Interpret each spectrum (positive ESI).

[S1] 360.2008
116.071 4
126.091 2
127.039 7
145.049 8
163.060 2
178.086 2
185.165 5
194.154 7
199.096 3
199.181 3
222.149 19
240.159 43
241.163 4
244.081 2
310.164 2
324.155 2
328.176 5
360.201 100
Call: Neutral losses: CH4O to 328.176. Ranked ion formulas (unconfirmed): C17H30NO7+ (score 0.88, explains 80%). If right, neutral C17H29NO7, [M+H]+. Under C17H30NO7+: fragment formulas: 328.176 C16H26NO6+, 310.164 C16H24NO5+, 244.081 C10H14NO6+, 240.159 C13H22NO3+, 222.149 C13H20NO2+, 199.096 C10H15O4+, 194.154 C12H20NO+, 178.086 C10H12NO2+, 163.060 C6H11O5+, 145.049 C6H9O4+, 127.039 C6H7O3+, 126.091 C7H12NO+, 116.071 C5H10NO2+. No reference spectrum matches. Retention 0.7 min.

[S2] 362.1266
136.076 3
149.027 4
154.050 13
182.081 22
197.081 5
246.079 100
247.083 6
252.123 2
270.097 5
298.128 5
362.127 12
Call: Ranked ion formulas (unconfirmed): C15H24NO7S+ (score 0.43, explains 98%). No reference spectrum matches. Retention 0.7 min.

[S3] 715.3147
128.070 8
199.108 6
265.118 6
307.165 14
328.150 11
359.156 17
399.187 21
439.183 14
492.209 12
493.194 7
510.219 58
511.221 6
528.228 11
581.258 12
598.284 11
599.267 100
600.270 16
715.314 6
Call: Ranked ion formulas (unconfirmed): C29H51N2O18+ (score 0.15, explains 100%). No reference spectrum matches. Retention 0.7 min.

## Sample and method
Source: Streptomyces sp.
MS platform: Q Exactive
Sample: material: culture extract; medium: ISP-2 agar; method: C18 reversed phase, positive mode DDA, Q Exactive; time: 14 days; extract: methanol
Title: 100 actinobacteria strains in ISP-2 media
